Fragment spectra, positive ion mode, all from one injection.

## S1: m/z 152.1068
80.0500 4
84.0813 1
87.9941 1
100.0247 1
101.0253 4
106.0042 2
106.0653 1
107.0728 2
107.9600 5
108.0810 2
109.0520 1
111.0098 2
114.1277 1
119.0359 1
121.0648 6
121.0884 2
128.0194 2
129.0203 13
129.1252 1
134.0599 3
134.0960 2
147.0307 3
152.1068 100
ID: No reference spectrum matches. Formula: undetermined. Small ions: 134.0960 C9H12N+, 121.0648 C8H9O+, 108.0810 C7H10N+, 106.0653 C7H8N+, 80.0500 C5H6N+. RT = 0.6 min

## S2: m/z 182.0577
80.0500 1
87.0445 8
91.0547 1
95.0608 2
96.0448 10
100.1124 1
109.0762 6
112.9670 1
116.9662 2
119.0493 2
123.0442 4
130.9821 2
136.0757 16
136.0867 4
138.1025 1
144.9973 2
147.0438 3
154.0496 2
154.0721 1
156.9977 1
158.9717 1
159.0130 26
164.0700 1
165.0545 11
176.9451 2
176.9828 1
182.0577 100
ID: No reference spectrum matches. Formula: undetermined. Small ions: 123.0442 C7H7O2+, 96.0448 C5H6NO+, 95.0608 C5H7N2+, 87.0445 C4H7O2+. RT = 0.6 min

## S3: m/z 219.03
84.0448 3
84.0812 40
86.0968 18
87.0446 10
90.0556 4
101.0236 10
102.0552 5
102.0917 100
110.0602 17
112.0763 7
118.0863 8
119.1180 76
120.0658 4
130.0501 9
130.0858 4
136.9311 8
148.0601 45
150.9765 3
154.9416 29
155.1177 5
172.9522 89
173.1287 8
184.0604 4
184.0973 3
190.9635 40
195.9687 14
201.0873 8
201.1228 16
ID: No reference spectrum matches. Formula: undetermined. Small ions: 130.0501 C5H8NO3+. RT = 0.6 min

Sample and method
Organism or sample type: Homo sapiens
Instrument: Q Exactive
Method: Q Exactive
Material: feces
Data set: AMG SeedGrant
Repository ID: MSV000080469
